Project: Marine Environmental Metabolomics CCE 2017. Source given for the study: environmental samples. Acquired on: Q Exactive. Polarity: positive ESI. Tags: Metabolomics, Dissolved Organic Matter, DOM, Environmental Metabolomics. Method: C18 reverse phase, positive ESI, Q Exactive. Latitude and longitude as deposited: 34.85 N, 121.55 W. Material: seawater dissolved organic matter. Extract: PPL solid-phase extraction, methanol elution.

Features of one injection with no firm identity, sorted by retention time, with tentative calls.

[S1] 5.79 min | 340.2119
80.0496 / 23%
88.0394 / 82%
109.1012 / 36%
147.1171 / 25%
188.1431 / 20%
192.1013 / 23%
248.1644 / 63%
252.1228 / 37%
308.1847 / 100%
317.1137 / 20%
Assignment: Likely formula C18H29NO5 ([M+H]+, ion C18H30NO5+).
Assigned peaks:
  m/z 80.0496 C5H6N+
  m/z 88.0394 C3H6NO2+
  m/z 109.1012 C8H13+
  m/z 147.1171 C11H15+
  m/z 188.1431 C13H18N+
  m/z 192.1013 C11H14NO2+
  m/z 248.1644 C15H22NO2+ (loss of C3H8O3)
  m/z 252.1228 C13H18NO4+ (loss of C5H12O)
  m/z 308.1847 C17H26NO4+ (loss of CH4O)

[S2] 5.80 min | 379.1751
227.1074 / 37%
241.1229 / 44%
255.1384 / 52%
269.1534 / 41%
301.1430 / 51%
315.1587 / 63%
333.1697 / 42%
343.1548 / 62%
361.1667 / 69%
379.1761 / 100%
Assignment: Likely formula C20H26O7 ([M+H]+, ion C20H27O7+).
Assigned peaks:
  m/z 227.1074 C15H15O2+
  m/z 241.1229 C16H17O2+
  m/z 255.1384 C17H19O2+
  m/z 269.1534 C18H21O2+
  m/z 301.1430 C18H21O4+ (loss of C2H6O3)
  m/z 315.1587 C19H23O4+ (loss of CH2O2 + H2O)
  m/z 333.1697 C19H25O5+ (loss of CH2O2)
  m/z 343.1548 C20H23O5+ (loss of 2 H2O)
  m/z 379.1761 C20H27O7+ precursor

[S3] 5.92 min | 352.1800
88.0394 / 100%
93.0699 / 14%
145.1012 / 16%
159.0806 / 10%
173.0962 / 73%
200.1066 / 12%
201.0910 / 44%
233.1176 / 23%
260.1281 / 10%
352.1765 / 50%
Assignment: Likely calcium adduct ion: CaC17H30NO4+.

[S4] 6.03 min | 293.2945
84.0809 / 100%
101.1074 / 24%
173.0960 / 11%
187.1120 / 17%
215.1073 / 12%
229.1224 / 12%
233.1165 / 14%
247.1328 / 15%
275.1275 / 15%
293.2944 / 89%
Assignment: By mass alone: 101.1074 C5H13N2+, 84.0809 C5H10N+. Commonly read as 84.0809 (lysine or pipecolate immonium), though other structures fit. Ranked ion formulas (unconfirmed): C19H37N2+ 0.11. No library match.

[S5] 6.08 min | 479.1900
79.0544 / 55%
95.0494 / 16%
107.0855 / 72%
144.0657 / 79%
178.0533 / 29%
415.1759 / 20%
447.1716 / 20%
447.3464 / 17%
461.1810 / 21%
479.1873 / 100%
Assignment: Losses from the precursor: H2O to 461.1810. By mass alone: 144.0657 C6H10NO3+, 107.0855 C8H11+, 95.0494 C6H7O+, 79.0544 C6H7+. No formula scored well. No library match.

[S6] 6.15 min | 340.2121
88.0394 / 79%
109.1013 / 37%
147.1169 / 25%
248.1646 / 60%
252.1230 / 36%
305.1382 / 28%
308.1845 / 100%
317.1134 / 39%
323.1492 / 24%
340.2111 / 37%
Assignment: Likely formula C18H29NO5 ([M+H]+, ion C18H30NO5+).
Assigned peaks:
  m/z 88.0394 C3H6NO2+
  m/z 109.1013 C8H13+
  m/z 147.1169 C11H15+
  m/z 248.1646 C15H22NO2+ (loss of C3H8O3)
  m/z 252.1230 C13H18NO4+ (loss of C5H12O)
  m/z 340.2111 C18H30NO5+ precursor

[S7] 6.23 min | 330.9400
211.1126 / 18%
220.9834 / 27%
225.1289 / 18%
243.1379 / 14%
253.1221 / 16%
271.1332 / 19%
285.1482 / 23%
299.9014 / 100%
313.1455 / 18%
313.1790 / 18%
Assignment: No formula scored well. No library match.

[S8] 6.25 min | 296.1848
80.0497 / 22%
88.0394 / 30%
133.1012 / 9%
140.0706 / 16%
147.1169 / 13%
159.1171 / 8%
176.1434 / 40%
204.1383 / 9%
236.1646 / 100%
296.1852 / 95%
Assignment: Likely formula C16H25NO4 ([M+H]+, ion C16H26NO4+).
Assigned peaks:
  m/z 80.0497 C5H6N+
  m/z 88.0394 C3H6NO2+
  m/z 133.1012 C10H13+
  m/z 140.0706 C7H10NO2+
  m/z 147.1169 C11H15+
  m/z 159.1171 C12H15+
  m/z 176.1434 C12H18N+
  m/z 204.1383 C13H18NO+ (loss of C3H8O3)
  m/z 236.1646 C14H22NO2+ (loss of C2H4O2)
  m/z 296.1852 C16H26NO4+ precursor
Ranked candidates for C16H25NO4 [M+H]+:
  CCC=CC=C(C)C1CNC(C(=O)OC)C1CC(=O)OC (in silico) 14%
  not listed 86%

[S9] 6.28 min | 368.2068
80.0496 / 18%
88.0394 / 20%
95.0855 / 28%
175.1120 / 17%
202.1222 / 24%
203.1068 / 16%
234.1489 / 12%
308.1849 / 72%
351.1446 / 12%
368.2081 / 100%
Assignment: Likely formula C19H29NO6 ([M+H]+, ion C19H30NO6+).
Assigned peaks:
  m/z 80.0496 C5H6N+
  m/z 88.0394 C3H6NO2+
  m/z 95.0855 C7H11+
  m/z 175.1120 C12H15O+
  m/z 202.1222 C13H16NO+
  m/z 203.1068 C13H15O2+
  m/z 234.1489 C14H20NO2+
  m/z 308.1849 C17H26NO4+ (loss of C2H4O2)
  m/z 368.2081 C19H30NO6+ precursor

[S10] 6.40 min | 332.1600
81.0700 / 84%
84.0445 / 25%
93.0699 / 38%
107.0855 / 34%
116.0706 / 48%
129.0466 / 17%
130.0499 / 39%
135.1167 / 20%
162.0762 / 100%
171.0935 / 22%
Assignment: Tentative composition C17H22N3O4+. This spectrum alone may not be enough to confirm it.
Assigned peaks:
  m/z 81.0700 C6H9+
  m/z 84.0445 C4H6NO+
  m/z 93.0699 C7H9+
  m/z 107.0855 C8H11+
  m/z 116.0706 C5H10NO2+
  m/z 130.0499 C5H8NO3+
  m/z 135.1167 C10H15+
  m/z 162.0762 C6H12NO4+

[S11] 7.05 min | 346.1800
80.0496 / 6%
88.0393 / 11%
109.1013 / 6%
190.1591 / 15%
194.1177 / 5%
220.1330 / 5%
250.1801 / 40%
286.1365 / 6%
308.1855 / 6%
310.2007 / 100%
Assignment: By mass alone: 109.1013 C8H13+, 88.0393 C3H6NO2+, 80.0496 C5H6N+. No formula scored well. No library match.

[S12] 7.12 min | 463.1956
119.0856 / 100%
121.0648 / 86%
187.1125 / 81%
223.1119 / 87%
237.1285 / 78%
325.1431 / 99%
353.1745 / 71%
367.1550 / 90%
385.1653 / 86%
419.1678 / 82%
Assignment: Likely formula C24H30O9 ([M+H]+, ion C24H31O9+).
Assigned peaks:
  m/z 119.0856 C9H11+
  m/z 121.0648 C8H9O+
  m/z 187.1125 C13H15O+
  m/z 223.1119 C16H15O+
  m/z 325.1431 C20H21O4+
  m/z 353.1745 C22H25O4+
  m/z 367.1550 C22H23O5+ (loss of C2H8O4)
  m/z 385.1653 C22H25O6+ (loss of C2H6O3)
Ranked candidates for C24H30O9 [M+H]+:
  Retrocalamin, COC(=O)CC(O)C1(C)CC(=O)C(O)C2(C)C1CCC1(C)C(c3ccoc3)OC(=O)C3OC312 6%
  CC(=O)OC12COC1CC(C)C1(C)C(=O)C(O)C3=C(C)C(=O)CC4(OC(=O)OC4C21)C3(C)C 6%
  not listed 88%

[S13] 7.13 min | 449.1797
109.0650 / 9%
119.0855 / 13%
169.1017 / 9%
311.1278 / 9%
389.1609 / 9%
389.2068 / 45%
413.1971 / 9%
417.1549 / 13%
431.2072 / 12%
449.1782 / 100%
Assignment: Composition C23H29O9+; not identified further. A better scan would help confirm this.
Assigned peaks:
  m/z 109.0650 C7H9O+
  m/z 119.0855 C9H11+
  m/z 169.1017 C13H13+
  m/z 311.1278 C19H19O4+
  m/z 389.1609 C21H25O7+ (loss of C2H4O2)
  m/z 417.1549 C22H25O8+ (loss of CH4O)
  m/z 449.1782 C23H29O9+ precursor

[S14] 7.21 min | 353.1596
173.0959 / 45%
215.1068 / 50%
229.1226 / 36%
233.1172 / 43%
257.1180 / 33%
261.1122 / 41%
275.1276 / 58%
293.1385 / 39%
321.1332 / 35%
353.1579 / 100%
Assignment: Likely formula C18H24O7 ([M+H]+, ion C18H25O7+).
Assigned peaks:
  m/z 173.0959 C12H13O+
  m/z 215.1068 C14H15O2+
  m/z 229.1226 C15H17O2+
  m/z 233.1172 C14H17O3+
  m/z 257.1180 C16H17O3+ (loss of C2H8O4)
  m/z 261.1122 C15H17O4+ (loss of C3H8O3)
  m/z 275.1276 C16H19O4+ (loss of C2H6O3)
  m/z 293.1385 C16H21O5+ (loss of C2H4O2)
  m/z 321.1332 C17H21O6+ (loss of CH4O)
  m/z 353.1579 C18H25O7+ precursor

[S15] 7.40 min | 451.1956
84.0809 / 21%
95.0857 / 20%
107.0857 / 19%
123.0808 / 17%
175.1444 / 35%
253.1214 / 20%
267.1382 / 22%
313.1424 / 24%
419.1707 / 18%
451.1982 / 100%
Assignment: Losses from the precursor: CH4O to 419.1707. By mass alone: 123.0808 C8H11O+, 107.0857 C8H11+, 95.0857 C7H11+, 84.0809 C5H10N+. Commonly read as 84.0809 (lysine or pipecolate immonium), though other structures fit. No formula scored well. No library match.

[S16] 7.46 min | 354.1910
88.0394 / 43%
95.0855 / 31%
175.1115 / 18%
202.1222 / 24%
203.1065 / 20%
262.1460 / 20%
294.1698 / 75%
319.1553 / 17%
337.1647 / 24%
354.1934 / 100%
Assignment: Losses from the precursor: NH3 to 337.1647, C2H4O2 to 294.1698. Ranked ion formulas (unconfirmed): C18H28NO6+ 0.69. Assuming C18H28NO6+: main product ions: 337.1647 C18H25O6+, 294.1698 C16H24NO4+, 203.1065 C13H15O2+, 202.1222 C13H16NO+, 175.1115 C12H15O+, 95.0855 C7H11+. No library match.

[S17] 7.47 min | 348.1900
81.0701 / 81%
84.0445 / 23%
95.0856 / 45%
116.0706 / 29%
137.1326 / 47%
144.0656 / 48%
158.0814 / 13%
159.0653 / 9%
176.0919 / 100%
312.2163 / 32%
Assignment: By mass alone: 159.0653 C7H11O4+, 158.0814 C7H12NO3+, 144.0656 C6H10NO3+, 137.1326 C10H17+, 116.0706 C5H10NO2+, 95.0856 C7H11+, 84.0445 C4H6NO+, 81.0701 C6H9+. Commonly read as 84.0445 (glutamate or glutamine fragment), though other structures fit. No formula scored well. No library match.

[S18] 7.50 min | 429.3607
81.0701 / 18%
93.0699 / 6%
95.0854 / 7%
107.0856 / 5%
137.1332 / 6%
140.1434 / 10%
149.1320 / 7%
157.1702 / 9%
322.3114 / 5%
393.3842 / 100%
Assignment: Losses from the precursor: HCl to 393.3842. By mass alone: 157.1702 C9H21N2+, 149.1320 C11H17+, 140.1434 C9H18N+, 95.0854 C7H11+, 93.0699 C7H9+, 81.0701 C6H9+. No formula scored well. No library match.

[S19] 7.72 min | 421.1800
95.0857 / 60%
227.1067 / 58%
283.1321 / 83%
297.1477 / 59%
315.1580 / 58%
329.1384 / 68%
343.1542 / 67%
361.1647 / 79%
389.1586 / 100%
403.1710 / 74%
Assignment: By mass alone: 95.0857 C7H11+. No formula scored well. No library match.

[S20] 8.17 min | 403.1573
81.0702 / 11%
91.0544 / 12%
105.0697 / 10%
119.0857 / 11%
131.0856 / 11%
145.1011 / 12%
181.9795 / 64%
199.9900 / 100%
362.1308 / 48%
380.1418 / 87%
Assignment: By mass alone: 131.0856 C10H11+, 119.0857 C9H11+, 105.0697 C8H9+, 91.0544 C7H7+, 81.0702 C6H9+. No formula scored well. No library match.

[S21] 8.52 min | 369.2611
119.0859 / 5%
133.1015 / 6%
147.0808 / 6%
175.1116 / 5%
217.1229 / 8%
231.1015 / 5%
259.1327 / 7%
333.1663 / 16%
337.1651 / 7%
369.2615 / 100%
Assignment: By mass alone: 133.1015 C10H13+, 119.0859 C9H11+. No formula scored well. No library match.

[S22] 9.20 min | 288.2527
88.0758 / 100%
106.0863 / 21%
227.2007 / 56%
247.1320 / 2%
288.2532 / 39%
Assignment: [M+H]+ of C16H33NO3; a weak lead is Lauryl diethanolamide, CCCCCCCCCCCC(=O)N(CCO)CCO or something close to it. Class: Fatty Acyls.
Assigned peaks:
  m/z 88.0758 C4H10NO+
  m/z 106.0863 C4H12NO2+
  m/z 227.2007 C14H27O2+ (loss of C2H7NO)
  m/z 288.2532 C16H34NO3+ precursor
Ranked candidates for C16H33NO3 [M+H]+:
  Lauryl diethanolamide, CCCCCCCCCCCC(=O)N(CCO)CCO 61%
  2-(2-hydroxyethylamino)ethyl dodecanoate, CCCCCCCCCCCC(=O)OCCNCCO 6%
  not listed 33%

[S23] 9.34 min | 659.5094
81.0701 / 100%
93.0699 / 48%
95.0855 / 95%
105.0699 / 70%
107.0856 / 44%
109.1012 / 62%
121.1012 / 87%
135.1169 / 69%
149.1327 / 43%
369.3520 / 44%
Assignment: Tentative composition C37H71O9+. This ion alone may not settle the call.
Assigned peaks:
  m/z 81.0701 C6H9+
  m/z 93.0699 C7H9+
  m/z 95.0855 C7H11+
  m/z 105.0699 C8H9+
  m/z 107.0856 C8H11+
  m/z 109.1012 C8H13+
  m/z 121.1012 C9H13+
  m/z 135.1169 C10H15+
  m/z 149.1327 C11H17+

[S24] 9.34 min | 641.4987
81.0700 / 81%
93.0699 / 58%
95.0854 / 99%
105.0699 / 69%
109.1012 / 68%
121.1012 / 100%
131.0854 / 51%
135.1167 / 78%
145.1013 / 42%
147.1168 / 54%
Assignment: Likely formula C37H68O8 ([M+H]+, ion C37H69O8+).
Assigned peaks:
  m/z 81.0700 C6H9+
  m/z 93.0699 C7H9+
  m/z 95.0854 C7H11+
  m/z 105.0699 C8H9+
  m/z 109.1012 C8H13+
  m/z 121.1012 C9H13+
  m/z 131.0854 C10H11+
  m/z 135.1167 C10H15+
  m/z 147.1168 C11H15+

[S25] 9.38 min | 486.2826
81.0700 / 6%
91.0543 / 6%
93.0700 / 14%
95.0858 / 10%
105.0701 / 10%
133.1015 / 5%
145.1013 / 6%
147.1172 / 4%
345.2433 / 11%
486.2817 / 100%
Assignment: Likely formula C26H41NO6 ([M+Na]+, ion C26H41NNaO6+). This ion alone may not settle the call.
Assigned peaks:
  m/z 81.0700 C6H9+
  m/z 91.0543 C7H7+
  m/z 93.0700 C7H9+
  m/z 95.0858 C7H11+
  m/z 105.0701 C8H9+
  m/z 133.1015 C10H13+
  m/z 147.1172 C11H15+
  m/z 345.2433 C22H33O3+
  m/z 486.2817 C26H41NNaO6+ precursor

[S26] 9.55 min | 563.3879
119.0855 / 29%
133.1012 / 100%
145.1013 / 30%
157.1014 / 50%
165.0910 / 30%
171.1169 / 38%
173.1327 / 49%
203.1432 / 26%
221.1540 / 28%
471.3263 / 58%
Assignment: Likely formula C40H50O2 ([M+H]+, ion C40H51O2+). Class: Prenol lipids.
Assigned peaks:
  m/z 119.0855 C9H11+
  m/z 133.1012 C10H13+
  m/z 165.0910 C10H13O2+
  m/z 171.1169 C13H15+
  m/z 173.1327 C13H17+
  m/z 203.1432 C14H19O+
  m/z 221.1540 C14H21O2+
  m/z 471.3263 C33H43O2+ (loss of C7H8)

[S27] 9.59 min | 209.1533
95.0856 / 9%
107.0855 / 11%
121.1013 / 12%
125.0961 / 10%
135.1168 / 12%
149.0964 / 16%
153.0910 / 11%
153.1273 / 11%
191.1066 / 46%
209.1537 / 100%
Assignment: Composition C13H21O2+; not identified further.
Assigned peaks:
  m/z 95.0856 C7H11+
  m/z 107.0855 C8H11+
  m/z 121.1013 C9H13+ (loss of C4H8O2)
  m/z 125.0961 C8H13O+ (loss of C5H8O)
  m/z 135.1168 C10H15+ (loss of C3H6O2)
  m/z 149.0964 C10H13O+ (loss of C3H8O)
  m/z 153.0910 C9H13O2+ (loss of C4H8)
  m/z 153.1273 C10H17O+ (loss of C3H4O)
  m/z 209.1537 C13H21O2+ precursor

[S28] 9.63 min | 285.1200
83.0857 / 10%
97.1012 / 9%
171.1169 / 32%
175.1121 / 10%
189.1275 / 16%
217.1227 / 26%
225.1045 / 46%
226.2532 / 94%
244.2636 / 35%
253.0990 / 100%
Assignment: By mass alone: 97.1012 C7H13+, 83.0857 C6H11+. No formula scored well. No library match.

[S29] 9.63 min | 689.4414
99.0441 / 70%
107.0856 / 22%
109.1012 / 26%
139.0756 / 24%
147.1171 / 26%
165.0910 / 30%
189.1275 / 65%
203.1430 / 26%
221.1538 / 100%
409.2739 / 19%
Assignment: Ranked ion formulas (unconfirmed): C43H61O7+ 0.76. Top candidate: [M+H]+ of C43H60O7. Assuming C43H61O7+: assigned ions: 409.2739 C27H37O3+, 221.1538 C14H21O2+, 203.1430 C14H19O+, 189.1275 C13H17O+, 165.0910 C10H13O2+, 147.1171 C11H15+, 139.0756 C8H11O2+, 109.1012 C8H13+, 107.0856 C8H11+, 99.0441 C5H7O2+. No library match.

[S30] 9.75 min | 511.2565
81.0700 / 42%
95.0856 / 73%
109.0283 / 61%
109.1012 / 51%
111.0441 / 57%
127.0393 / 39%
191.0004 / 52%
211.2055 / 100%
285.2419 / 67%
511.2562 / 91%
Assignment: Tentative composition C23H43O10S+. This ion alone may not settle the call.
Assigned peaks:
  m/z 81.0700 C6H9+
  m/z 95.0856 C7H11+
  m/z 109.0283 C6H5O2+
  m/z 109.1012 C8H13+
  m/z 111.0441 C6H7O2+
  m/z 127.0393 C6H7O3+
  m/z 191.0004 C6H7O5S+
  m/z 211.2055 C14H27O+
  m/z 285.2419 C17H33O3+
  m/z 511.2562 C23H43O10S+ precursor
